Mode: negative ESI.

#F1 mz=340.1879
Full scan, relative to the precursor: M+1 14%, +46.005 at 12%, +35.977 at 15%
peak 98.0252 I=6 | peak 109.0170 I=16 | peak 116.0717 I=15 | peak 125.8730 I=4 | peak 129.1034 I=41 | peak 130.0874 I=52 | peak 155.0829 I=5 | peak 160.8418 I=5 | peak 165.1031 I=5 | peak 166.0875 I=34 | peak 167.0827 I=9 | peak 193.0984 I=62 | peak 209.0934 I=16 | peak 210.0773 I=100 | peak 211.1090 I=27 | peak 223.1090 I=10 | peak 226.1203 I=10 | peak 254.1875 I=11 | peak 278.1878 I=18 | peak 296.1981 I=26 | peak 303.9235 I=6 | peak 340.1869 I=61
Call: Ion C16H26N3O5-, likely [M-H]- of C16H27N3O5; structure open. This scan alone may not settle the call. RT 235 s. Energy setting: 30.
Peaks:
  340.1869 C16H26N3O5- precursor
  296.1981 C15H26N3O3-
  278.1878 C15H24N3O2-
  254.1875 C13H24N3O2-
  226.1203 C10H16N3O3-
  223.1090 C11H15N2O3-
  211.1090 C10H15N2O3-
  210.0773 C10H12NO4-
  209.0934 C10H13N2O3-
  193.0984 C10H13N2O2-
  167.0827 C8H11N2O2-
  166.0875 C9H12NO2-
  165.1031 C9H13N2O-
  155.0829 C7H11N2O2-
  130.0874 C6H12NO2-
  129.1034 C6H13N2O-
  116.0717 C5H10NO2-
  109.0170 C5H3NO2-•
  98.0252 C4H4NO2-

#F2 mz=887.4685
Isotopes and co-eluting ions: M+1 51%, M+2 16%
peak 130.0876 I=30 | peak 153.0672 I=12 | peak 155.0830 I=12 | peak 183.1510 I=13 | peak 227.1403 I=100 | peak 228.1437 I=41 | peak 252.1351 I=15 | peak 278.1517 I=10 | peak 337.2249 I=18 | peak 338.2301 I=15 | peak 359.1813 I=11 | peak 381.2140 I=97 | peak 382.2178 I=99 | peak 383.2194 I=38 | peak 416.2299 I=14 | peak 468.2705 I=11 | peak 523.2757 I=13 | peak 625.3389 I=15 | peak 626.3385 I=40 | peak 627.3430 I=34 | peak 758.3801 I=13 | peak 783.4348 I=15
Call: Ion C46H63N8O10-, likely [M-H]- of C46H64N8O10; structure open. RT 235 s. Energy setting: 30.
Peaks:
  523.2757 C23H37N7O7-•
  382.2178 C27H28NO-
  359.1813 C28H23-
  337.2249 C17H29N4O3-
  278.1517 C14H20N3O3-
  252.1351 C12H18N3O3-
  227.1403 C11H19N2O3-
  183.1510 C10H19N2O-
  155.0830 C7H11N2O2-
  153.0672 C7H9N2O2-
  130.0876 C6H12NO2-

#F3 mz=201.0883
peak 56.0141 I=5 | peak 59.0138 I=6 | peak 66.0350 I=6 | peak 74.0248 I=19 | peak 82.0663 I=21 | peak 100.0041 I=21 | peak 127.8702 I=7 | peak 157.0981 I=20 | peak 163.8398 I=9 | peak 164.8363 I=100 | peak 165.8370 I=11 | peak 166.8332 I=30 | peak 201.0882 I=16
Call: Ion C8H13N2O4-, likely [M-H]- of C8H14N2O4; structure open. Some main peaks are unassigned, so the spectrum may be mixed. The spectrum may be mixed. RT 235 s. Energy setting: 30.

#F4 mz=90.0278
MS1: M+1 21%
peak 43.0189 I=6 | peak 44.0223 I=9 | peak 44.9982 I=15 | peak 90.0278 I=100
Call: The ion is C3H5O3-. The selected precursor is its M+1 isotope peak. RT 237 s. Energy setting: 30.

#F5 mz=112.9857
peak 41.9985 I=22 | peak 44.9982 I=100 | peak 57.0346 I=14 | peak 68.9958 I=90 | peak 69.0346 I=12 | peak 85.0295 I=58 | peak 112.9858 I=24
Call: The ion is C2F3O2-. Some main peaks are unassigned, so the spectrum may be mixed. The spectrum may be mixed. RT 238 s. Energy setting: 30.

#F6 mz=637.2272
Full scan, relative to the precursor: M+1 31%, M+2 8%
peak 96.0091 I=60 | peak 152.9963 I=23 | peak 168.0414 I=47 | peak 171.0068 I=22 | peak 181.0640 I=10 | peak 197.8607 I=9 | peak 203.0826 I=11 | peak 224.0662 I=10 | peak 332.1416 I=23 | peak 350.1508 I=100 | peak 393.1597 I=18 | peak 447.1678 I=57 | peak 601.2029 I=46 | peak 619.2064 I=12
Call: By mass alone: 168.0414 C6H6N3O3-, 96.0091 C4H2NO2-. RT 239 s. Energy setting: 30.

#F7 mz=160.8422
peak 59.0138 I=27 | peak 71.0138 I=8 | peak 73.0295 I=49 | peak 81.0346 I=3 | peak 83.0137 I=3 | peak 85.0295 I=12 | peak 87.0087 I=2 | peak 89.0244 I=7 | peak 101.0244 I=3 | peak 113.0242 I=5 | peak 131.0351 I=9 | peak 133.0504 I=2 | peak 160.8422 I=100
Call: No confident match or formula. The spectrum may be mixed. RT 238 s. Energy setting: 30.

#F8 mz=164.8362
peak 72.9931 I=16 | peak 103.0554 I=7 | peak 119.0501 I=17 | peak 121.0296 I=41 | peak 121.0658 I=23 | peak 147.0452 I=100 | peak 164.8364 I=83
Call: Not annotated. The spectrum may be mixed. RT 239 s. Energy setting: 30.

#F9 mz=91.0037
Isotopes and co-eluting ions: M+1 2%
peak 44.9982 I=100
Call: The ion is C2H3O4-. This scan alone may not settle the call. RT 237 s. Energy setting: 30.
Peaks:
  44.9982 CHO2-

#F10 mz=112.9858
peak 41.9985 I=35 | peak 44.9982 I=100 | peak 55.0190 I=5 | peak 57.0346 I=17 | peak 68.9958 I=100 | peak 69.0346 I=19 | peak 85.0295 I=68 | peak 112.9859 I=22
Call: [M-H]- of C2HF3O2; best candidate, uncertain: Trifluoroacetic acid, O=C(O)C(F)(F)F. Some main peaks are unassigned, so the spectrum may be mixed. The spectrum may be mixed. RT 234 s. Energy setting: 30.

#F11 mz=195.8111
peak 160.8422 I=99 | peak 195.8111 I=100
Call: Likely inorganic or metal-containing ion. RT 239 s. Energy setting: 30.

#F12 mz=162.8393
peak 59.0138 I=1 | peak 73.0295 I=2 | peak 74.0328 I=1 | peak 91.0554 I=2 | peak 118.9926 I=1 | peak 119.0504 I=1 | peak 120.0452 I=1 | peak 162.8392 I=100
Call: No annotation. RT 235 s. Energy setting: 30.

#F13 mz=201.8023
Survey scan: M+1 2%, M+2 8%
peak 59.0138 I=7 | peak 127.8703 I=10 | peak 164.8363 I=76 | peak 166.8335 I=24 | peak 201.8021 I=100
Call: Likely inorganic or metal-containing ion. RT 237 s. Energy setting: 30.

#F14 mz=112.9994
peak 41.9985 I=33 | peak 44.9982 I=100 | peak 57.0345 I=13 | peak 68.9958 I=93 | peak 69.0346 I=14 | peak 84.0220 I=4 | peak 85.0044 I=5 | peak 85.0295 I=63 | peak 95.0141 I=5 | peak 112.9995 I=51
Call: Ion C3HN2O3-, likely [M-H]- of C3H2N2O3; structure open. The spectrum may be mixed. RT 236 s. Energy setting: 30.

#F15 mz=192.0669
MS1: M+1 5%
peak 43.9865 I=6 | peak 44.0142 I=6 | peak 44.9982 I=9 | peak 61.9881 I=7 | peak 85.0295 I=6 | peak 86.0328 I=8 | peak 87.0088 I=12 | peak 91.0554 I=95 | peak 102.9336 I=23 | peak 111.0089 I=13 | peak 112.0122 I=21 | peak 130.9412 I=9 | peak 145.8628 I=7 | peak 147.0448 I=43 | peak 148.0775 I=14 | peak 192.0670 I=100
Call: [M-H]- of C10H11NO3; best candidate, uncertain: N-Formyl-phenylalanine, O=CNC(Cc1ccccc1)C(=O)O. RT 235 s. Energy setting: 30.
Peaks:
  192.0670 C10H10NO3- precursor
  148.0775 C9H10NO-
  147.0448 C9H7O2-
  111.0089 C5H3O3-
  91.0554 C7H7-
  87.0088 C3H3O3-
  85.0295 C4H5O2-
  44.9982 CHO2-
  44.0142 CH2NO-
Possible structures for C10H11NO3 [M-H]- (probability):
  N-Formyl-phenylalanine, O=CNC(Cc1ccccc1)C(=O)O, p=0.61
  (1-formamido-2-phenylethyl) formate, O=CNC(Cc1ccccc1)OC=O, p=0.07
  something else, p=0.32

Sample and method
Source: Lacticaseibacillus casei
MS platform: Thermo Orbitrap Exploris 120
Medium: MRS
Dose: 1.5 mM
Method: negative ion mode, reversed phase
Treatment: hydrogen peroxide oxidative stress
Genotype: evolved strain
Material: bacterial cells
Time: 2 hours
Project: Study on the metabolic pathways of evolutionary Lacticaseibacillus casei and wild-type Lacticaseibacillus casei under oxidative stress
